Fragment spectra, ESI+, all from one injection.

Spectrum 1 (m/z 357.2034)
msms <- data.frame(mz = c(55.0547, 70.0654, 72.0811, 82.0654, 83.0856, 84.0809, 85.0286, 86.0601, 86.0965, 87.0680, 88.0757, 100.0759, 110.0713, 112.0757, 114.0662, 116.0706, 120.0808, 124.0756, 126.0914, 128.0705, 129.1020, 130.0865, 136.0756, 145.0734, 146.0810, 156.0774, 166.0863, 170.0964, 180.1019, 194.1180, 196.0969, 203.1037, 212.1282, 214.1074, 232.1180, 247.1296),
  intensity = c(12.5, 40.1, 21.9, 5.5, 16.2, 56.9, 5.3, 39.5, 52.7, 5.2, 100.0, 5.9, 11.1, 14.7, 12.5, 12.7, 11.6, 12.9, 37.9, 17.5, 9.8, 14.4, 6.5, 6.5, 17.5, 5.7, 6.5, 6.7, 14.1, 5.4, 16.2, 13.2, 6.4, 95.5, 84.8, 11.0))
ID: Fragments with one fitting formula: 170.0964 C12H12N+, 146.0810 C6H12NO3+, 130.0865 C6H12NO2+, 120.0808 C8H10N+, 116.0706 C5H10NO2+, 100.0759 C5H10NO+, 88.0757 C4H10NO+, 86.0965 C5H12N+, 86.0601 C4H8NO+, 85.0286 C4H5O2+, 84.0809 C5H10N+, 83.0856 C6H11+, 82.0654 C5H8N+, 72.0811 C4H10N+, 70.0654 C4H8N+, 55.0547 C4H7+. Commonly read as 86.0965 (leucine or isoleucine immonium), 84.0809 (lysine or pipecolate immonium), 70.0654 (proline immonium), though other structures fit. Observed at 166 s.

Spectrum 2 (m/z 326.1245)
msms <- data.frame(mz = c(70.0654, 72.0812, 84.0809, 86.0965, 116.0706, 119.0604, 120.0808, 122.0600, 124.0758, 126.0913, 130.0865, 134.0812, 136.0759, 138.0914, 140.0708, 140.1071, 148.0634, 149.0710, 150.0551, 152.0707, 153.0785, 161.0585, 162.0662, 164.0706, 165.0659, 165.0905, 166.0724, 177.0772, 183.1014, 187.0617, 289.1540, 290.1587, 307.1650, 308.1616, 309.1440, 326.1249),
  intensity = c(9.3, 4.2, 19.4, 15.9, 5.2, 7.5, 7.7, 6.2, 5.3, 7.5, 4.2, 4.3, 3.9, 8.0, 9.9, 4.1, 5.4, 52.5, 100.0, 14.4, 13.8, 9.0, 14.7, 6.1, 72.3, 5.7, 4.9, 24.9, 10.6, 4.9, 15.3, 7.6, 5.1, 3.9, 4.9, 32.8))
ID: Tentative composition C16H16N5O3+. Observed at 167 s.
Structure candidates for C16H15N5O3 [M+H]+, most likely first: COc1cc(C=NNC(=O)Cn2nnc3ccccc32)ccc1O, p=0.21; COc1cccc(C=NNC(=O)Cn2nnc3ccccc32)c1O, p=0.05; something else, p=0.74
Peaks: 70.0654 = C4H8N+; 72.0812 = C4H10N+; 84.0809 = C5H10N+; 116.0706 = C5H10NO2+; 119.0604 = C7H7N2+; 120.0808 = C8H10N+; 122.0600 = C7H8NO+; 124.0758 = C7H10NO+; 138.0914 = C8H12NO+; 140.0708 = C7H10NO2+; 149.0710 = C8H9N2O+; 150.0551 = C8H8NO2+; 152.0707 = C8H10NO2+; 153.0785 = C8H11NO2+•; 162.0662 = C8H8N3O+; 164.0706 = C9H10NO2+; 165.0659 = C8H9N2O2+; 165.0905 = C10H13O2+; 166.0724 = C6H8N5O+; 177.0772 = C8H9N4O+; 187.0617 = C9H7N4O+; 326.1249 = precursor

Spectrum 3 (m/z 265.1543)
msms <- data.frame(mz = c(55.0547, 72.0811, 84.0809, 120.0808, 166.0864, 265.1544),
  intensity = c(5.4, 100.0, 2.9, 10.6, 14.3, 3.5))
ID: [M+H]+ of C14H20N2O3; probably Valylphenylalanine, CC(C)C(N)C(=O)NC(Cc1ccccc1)C(=O)O or a near isomer. Class: Carboxylic acids and derivatives. Observed at 168 s.
Structure candidates for C14H20N2O3 [M+H]+, most likely first: Valylphenylalanine, CC(C)C(N)C(=O)NC(Cc1ccccc1)C(=O)O, p=0.77; something else, p=0.23
Peaks: 55.0547 = C4H7+; 72.0811 = C4H10N+; 120.0808 = C8H10N+; 166.0864 = C9H12NO2+; 265.1544 = precursor

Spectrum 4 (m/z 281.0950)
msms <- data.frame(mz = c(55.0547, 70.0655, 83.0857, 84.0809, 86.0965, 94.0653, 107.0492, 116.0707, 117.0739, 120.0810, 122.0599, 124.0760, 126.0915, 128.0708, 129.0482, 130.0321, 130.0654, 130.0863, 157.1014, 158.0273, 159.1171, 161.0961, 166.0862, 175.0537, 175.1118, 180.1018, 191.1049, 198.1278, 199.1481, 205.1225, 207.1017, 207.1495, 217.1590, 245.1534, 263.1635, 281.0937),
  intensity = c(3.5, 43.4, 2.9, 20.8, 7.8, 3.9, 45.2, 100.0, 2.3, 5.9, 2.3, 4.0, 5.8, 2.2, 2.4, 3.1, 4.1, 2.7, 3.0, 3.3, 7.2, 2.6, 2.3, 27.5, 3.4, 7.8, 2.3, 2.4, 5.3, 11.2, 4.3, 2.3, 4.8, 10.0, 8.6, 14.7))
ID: Tentative composition C13H17N2O3S+. Class: Carboxylic acids and derivatives. Observed at 168 s.
Peaks: 70.0655 = C4H8N+; 84.0809 = C5H10N+; 86.0965 = C5H12N+; 107.0492 = C7H7O+; 116.0707 = C5H10NO2+; 120.0810 = C8H10N+; 124.0760 = C7H10NO+; 126.0915 = C7H12NO+; 130.0654 = C9H8N+; 159.1171 = C12H15+; 175.0537 = C6H11N2O2S+; 180.1018 = C10H14NO2+; 205.1225 = C13H17O2+; 207.1017 = C12H15O3+; 281.0937 = precursor

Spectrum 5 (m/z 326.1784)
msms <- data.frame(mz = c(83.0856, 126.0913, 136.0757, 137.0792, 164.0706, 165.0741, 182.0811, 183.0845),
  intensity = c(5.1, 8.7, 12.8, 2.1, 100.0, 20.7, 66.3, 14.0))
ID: Ranked ion formulas (unconfirmed): C17H28NO3S+ (88% of fragment height). If right, neutral C17H27NO3S, [M+H]+. If C17H28NO3S+: fragment formulas: 182.0811 C9H12NO3+, 164.0706 C9H10NO2+, 136.0757 C8H10NO+, 126.0913 C7H12NO+, 83.0856 C6H11+. Observed at 171 s.

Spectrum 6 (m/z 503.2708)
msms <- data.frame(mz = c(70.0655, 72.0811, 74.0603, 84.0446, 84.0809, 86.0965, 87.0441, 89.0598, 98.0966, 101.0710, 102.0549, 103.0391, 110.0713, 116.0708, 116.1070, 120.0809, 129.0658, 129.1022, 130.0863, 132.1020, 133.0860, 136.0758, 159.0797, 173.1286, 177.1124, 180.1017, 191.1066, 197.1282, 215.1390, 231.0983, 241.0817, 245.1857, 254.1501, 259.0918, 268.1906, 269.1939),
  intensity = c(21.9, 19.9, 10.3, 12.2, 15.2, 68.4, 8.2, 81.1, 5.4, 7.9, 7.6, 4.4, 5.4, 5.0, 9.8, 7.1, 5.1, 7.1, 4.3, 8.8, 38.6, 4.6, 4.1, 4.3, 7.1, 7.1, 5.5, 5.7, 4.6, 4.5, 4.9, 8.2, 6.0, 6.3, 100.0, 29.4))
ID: Fragments with one fitting formula: 129.0658 C5H9N2O2+, 120.0809 C8H10N+, 116.0708 C5H10NO2+, 102.0549 C4H8NO2+, 101.0710 C4H9N2O+, 98.0966 C6H12N+, 89.0598 C4H9O2+, 87.0441 C4H7O2+, 86.0965 C5H12N+, 84.0809 C5H10N+, 84.0446 C4H6NO+, 74.0603 C3H8NO+, 72.0811 C4H10N+, 70.0655 C4H8N+. Commonly read as 89.0598 (polyethylene glycol unit), 86.0965 (leucine or isoleucine immonium), 84.0809 (lysine or pipecolate immonium), though other structures fit. Ranked ion formulas (unconfirmed): C22H39N4O9+ (94% of fragment height). Observed at 172 s.

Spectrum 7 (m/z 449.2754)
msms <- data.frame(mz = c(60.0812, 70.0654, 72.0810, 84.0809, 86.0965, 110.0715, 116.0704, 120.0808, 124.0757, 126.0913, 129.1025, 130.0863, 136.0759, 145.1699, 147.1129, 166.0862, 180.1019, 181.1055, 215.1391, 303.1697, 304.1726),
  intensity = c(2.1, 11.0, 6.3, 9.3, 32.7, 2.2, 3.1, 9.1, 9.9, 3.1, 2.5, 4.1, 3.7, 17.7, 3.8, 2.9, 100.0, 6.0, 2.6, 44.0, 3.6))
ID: Fragments with one fitting formula: 145.1699 C8H21N2+, 120.0808 C8H10N+, 86.0965 C5H12N+, 84.0809 C5H10N+, 72.0810 C4H10N+, 70.0654 C4H8N+. Commonly read as 86.0965 (leucine or isoleucine immonium), though other structures fit. Ranked ion formulas (unconfirmed): C23H37N4O5+ (100% of fragment height). Observed at 175 s.

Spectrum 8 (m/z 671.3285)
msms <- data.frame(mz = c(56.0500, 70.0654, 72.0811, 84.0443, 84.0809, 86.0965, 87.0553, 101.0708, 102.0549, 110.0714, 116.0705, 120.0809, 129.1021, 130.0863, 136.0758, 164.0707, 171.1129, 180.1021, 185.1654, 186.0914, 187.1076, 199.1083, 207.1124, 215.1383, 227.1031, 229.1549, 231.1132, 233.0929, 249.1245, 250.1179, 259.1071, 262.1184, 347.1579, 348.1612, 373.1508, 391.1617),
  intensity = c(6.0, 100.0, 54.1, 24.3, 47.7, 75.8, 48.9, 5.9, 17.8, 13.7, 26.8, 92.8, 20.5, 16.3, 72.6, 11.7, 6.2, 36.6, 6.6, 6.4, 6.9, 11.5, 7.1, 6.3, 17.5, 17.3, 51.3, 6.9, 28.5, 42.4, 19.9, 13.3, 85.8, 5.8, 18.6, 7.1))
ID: Fragments with one fitting formula: 120.0809 C8H10N+, 116.0705 C5H10NO2+, 102.0549 C4H8NO2+, 101.0708 C4H9N2O+, 87.0553 C3H7N2O+, 86.0965 C5H12N+, 84.0809 C5H10N+, 84.0443 C4H6NO+, 72.0811 C4H10N+, 70.0654 C4H8N+, 56.0500 C3H6N+. Commonly read as 120.0809 (phenylalanine immonium), 86.0965 (leucine or isoleucine immonium), 84.0809 (lysine or pipecolate immonium), though other structures fit. Observed at 176 s.

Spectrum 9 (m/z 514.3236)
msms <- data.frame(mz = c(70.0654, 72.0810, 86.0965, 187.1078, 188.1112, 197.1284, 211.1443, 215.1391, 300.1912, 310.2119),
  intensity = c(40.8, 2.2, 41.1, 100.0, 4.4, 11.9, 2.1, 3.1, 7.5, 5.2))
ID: Tentative composition C24H44N5O7+. Observed at 176 s.
Peaks: 70.0654 = C4H8N+; 86.0965 = C5H12N+; 187.1078 = C8H15N2O3+; 197.1284 = C10H17N2O2+; 300.1912 = C14H26N3O4+; 310.2119 = C16H28N3O3+

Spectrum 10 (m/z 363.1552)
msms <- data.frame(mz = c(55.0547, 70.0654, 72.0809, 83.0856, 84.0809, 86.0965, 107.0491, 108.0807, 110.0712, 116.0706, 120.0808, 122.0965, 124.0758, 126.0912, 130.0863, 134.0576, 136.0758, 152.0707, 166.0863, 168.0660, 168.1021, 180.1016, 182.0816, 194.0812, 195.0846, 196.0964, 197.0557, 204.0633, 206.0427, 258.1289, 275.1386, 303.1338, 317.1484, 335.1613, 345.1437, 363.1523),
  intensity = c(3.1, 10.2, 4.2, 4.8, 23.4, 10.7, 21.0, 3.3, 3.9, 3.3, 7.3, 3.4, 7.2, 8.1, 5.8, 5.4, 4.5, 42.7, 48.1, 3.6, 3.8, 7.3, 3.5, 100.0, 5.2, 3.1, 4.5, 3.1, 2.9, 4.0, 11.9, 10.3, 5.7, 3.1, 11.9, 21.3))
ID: C18H23N2O6+; most likely C18H22N2O6 as [M+H]+. No structure assigned. Observed at 176 s.
Peaks: 70.0654 = C4H8N+; 72.0809 = C4H10N+; 83.0856 = C6H11+; 84.0809 = C5H10N+; 86.0965 = C5H12N+; 107.0491 = C7H7O+; 120.0808 = C8H10N+; 124.0758 = C7H10NO+; 126.0912 = C7H12NO+; 130.0863 = C6H12NO2+; 136.0758 = C8H10NO+; 152.0707 = C8H10NO2+; 166.0863 = C9H12NO2+; 180.1016 = C10H14NO2+; 194.0812 = C10H12NO3+; 197.0557 = C8H9N2O4+; 275.1386 = C15H19N2O3+; 303.1338 = C16H19N2O4+; 317.1484 = C17H21N2O4+; 345.1437 = C18H21N2O5+; 363.1523 = precursor

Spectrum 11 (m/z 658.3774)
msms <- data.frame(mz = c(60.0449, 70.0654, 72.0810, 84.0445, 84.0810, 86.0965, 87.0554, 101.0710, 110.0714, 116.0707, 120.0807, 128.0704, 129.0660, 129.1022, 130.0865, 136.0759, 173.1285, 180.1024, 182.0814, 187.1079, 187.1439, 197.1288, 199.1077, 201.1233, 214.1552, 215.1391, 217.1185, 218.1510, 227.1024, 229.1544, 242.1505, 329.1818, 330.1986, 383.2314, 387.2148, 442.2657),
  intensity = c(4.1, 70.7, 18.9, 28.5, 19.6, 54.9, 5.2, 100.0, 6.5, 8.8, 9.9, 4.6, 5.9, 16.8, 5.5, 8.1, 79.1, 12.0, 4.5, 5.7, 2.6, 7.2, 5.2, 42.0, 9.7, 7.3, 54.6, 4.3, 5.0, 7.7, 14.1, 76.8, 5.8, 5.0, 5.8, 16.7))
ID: Fragments with one fitting formula: 136.0759 C8H10NO+, 130.0865 C6H12NO2+, 120.0807 C8H10N+, 116.0707 C5H10NO2+, 101.0710 C4H9N2O+, 87.0554 C3H7N2O+, 86.0965 C5H12N+, 84.0810 C5H10N+, 84.0445 C4H6NO+, 72.0810 C4H10N+, 70.0654 C4H8N+. Commonly read as 86.0965 (leucine or isoleucine immonium), 84.0810 (lysine or pipecolate immonium), 84.0445 (glutamate or glutamine fragment), though other structures fit. Observed at 176 s.

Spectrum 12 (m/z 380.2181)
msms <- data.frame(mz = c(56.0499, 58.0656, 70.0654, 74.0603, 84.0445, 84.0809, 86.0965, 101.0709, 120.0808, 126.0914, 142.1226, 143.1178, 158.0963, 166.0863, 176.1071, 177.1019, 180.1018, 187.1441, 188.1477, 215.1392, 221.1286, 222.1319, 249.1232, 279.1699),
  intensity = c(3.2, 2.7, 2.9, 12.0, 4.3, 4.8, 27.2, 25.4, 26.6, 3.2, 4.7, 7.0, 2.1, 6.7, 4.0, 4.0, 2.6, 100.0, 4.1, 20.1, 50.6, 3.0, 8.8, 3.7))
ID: C19H30N3O5+; most likely C19H29N3O5 as [M+H]+. No structure assigned. Class: Polypeptides. Observed at 177 s.
Structure candidates for C19H29N3O5 [M+H]+, most likely first: Thr-Phe-Ile, CCC(C)C(NC(=O)C(Cc1ccccc1)NC(=O)C(N)C(C)O)C(=O)O, p=0.16; Thr-Phe-Leu, CC(C)CC(NC(=O)C(Cc1ccccc1)NC(=O)C(N)C(C)O)C(=O)O, p=0.05; something else, p=0.79
Peaks: 74.0603 = C3H8NO+; 84.0445 = C4H6NO+; 84.0809 = C5H10N+; 86.0965 = C5H12N+; 101.0709 = C4H9N2O+; 120.0808 = C8H10N+; 142.1226 = C8H16NO+; 143.1178 = C7H15N2O+; 166.0863 = C9H12NO2+; 187.1441 = C9H19N2O2+; 215.1392 = C10H19N2O3+; 221.1286 = C12H17N2O2+; 249.1232 = C13H17N2O3+

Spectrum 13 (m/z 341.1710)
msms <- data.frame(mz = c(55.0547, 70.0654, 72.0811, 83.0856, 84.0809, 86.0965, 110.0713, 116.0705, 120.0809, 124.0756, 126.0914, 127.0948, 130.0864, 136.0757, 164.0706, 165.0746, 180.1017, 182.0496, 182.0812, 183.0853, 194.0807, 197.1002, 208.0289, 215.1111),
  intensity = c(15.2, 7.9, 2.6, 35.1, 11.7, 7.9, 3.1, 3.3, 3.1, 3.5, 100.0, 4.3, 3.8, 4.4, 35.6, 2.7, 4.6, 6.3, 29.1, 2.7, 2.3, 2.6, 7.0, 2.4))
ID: Fragments with one fitting formula: 86.0965 C5H12N+, 84.0809 C5H10N+, 83.0856 C6H11+, 70.0654 C4H8N+, 55.0547 C4H7+. Ranked ion formulas (unconfirmed): C16H25N2O6+ (83% of fragment height). Observed at 177 s.

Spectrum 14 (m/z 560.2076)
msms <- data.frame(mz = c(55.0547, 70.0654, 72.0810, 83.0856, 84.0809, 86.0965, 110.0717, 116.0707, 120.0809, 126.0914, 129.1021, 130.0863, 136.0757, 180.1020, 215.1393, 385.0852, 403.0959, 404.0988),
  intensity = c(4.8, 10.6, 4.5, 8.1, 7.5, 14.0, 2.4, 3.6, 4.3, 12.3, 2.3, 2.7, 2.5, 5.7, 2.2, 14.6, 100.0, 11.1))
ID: Fragments with one fitting formula: 86.0965 C5H12N+, 84.0809 C5H10N+, 83.0856 C6H11+, 70.0654 C4H8N+. Observed at 179 s.

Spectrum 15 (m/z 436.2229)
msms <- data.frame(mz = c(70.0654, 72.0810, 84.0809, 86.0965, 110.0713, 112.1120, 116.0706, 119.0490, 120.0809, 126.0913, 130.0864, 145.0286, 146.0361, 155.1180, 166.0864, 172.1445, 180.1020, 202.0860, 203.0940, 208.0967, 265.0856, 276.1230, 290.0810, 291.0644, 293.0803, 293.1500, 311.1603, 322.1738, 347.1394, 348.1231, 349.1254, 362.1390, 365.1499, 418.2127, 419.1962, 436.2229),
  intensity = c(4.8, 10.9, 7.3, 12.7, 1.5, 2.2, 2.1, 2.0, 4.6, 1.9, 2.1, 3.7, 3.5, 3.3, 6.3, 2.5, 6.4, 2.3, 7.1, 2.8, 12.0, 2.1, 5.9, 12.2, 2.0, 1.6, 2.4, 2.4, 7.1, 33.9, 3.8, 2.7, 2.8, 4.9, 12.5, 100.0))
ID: C25H30N3O4+; most likely C25H29N3O4 as [M+H]+. No structure assigned. Observed at 180 s.
Structure candidates for C25H29N3O4 [M+H]+, most likely first: Cadabicine, O=C1C=Cc2ccc(O)c(c2)Oc2ccc(cc2)C=CC(=O)NCCCNCCCCN1, p=0.22; O=C1C=Cc2ccc(cc2)Oc2cc(ccc2O)C=CC(=O)NCCCNCCCCN1 (in silico), p=0.06; something else, p=0.72
Peaks: 70.0654 = C4H8N+; 72.0810 = C4H10N+; 84.0809 = C5H10N+; 86.0965 = C5H12N+; 110.0713 = C5H8N3+; 112.1120 = C7H14N+; 116.0706 = C5H10NO2+; 119.0490 = C8H7O+; 120.0809 = C8H10N+; 126.0913 = C7H12NO+; 130.0864 = C6H12NO2+; 145.0286 = C9H5O2+; 146.0361 = C9H6O2+•; 155.1180 = C8H15N2O+; 166.0864 = C9H12NO2+; 172.1445 = C8H18N3O+; 180.1020 = C10H14NO2+; 202.0860 = C12H12NO2+; 203.0940 = C12H13NO2+•; 208.0967 = C11H14NO3+; 265.0856 = C17H13O3+; 276.1230 = C15H18NO4+; 290.0810 = C18H12NO3+; 291.0644 = C18H11O4+; 293.0803 = C18H13O4+; 293.1500 = C15H21N2O4+; 347.1394 = C21H19N2O3+; 348.1231 = C21H18NO4+; 362.1390 = C22H20NO4+; 365.1499 = C21H21N2O4+; 418.2127 = C25H28N3O3+; 419.1962 = C25H27N2O4+; 436.2229 = precursor

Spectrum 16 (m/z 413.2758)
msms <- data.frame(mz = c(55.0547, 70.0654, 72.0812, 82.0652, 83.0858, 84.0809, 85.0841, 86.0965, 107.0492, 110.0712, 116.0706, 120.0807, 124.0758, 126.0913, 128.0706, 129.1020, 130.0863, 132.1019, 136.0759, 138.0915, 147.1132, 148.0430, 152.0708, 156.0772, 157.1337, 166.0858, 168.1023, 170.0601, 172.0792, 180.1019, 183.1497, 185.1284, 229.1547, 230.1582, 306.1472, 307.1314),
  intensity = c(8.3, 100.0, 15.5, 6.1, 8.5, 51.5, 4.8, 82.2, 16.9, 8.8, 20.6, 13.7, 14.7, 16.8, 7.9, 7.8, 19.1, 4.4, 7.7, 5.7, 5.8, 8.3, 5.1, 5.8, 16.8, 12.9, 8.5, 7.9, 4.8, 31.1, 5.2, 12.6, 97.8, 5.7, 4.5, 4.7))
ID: C20H37N4O5+; most likely C20H36N4O5 as [M+H]+. No structure assigned. Class: Polypeptides. This scan alone may not settle the call. Observed at 181 s.
Peaks: 55.0547 = C4H7+; 70.0654 = C4H8N+; 72.0812 = C4H10N+; 82.0652 = C5H8N+; 83.0858 = C6H11+; 84.0809 = C5H10N+; 86.0965 = C5H12N+; 107.0492 = C7H7O+; 110.0712 = C5H8N3+; 116.0706 = C5H10NO2+; 120.0807 = C8H10N+; 124.0758 = C7H10NO+; 126.0913 = C7H12NO+; 128.0706 = C6H10NO2+; 129.1020 = C6H13N2O+; 130.0863 = C6H12NO2+; 132.1019 = C6H14NO2+; 136.0759 = C8H10NO+; 138.0915 = C8H12NO+; 147.1132 = C6H15N2O2+; 152.0708 = C8H10NO2+; 156.0772 = C6H10N3O2+; 157.1337 = C8H17N2O+; 166.0858 = C9H12NO2+; 168.1023 = C9H14NO2+; 170.0601 = C11H8NO+; 180.1019 = C10H14NO2+; 183.1497 = C10H19N2O+; 185.1284 = C9H17N2O2+; 229.1547 = C11H21N2O3+

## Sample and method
Organism: Homo sapiens
MS platform: Q Exactive
Study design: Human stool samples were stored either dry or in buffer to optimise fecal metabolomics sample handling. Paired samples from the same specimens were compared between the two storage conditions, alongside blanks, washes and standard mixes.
Method: C18 RP UHPLC positive, Q Exactive
Material: stool
Treatment: stored dry (no buffer)
Project: Neurogerm Core buffer-stored samples.
